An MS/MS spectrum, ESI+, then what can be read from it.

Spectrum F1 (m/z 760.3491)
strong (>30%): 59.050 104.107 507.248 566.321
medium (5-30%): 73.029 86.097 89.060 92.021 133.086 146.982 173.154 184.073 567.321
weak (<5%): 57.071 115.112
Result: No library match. No formula scored well. Low-mass fragments fit 173.154 C10H21O2+, 104.107 C5H14NO+, 89.060 C4H9O2+, 86.097 C5H12N+, 73.029 C3H5O2+. Retention 3.2 min.

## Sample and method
Organism: Homo sapiens
Acquired on: Q-Exactive MS
Study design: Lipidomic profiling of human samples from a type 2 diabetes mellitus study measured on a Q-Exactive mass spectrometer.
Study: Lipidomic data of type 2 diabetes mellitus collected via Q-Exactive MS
Tags: metabolomics
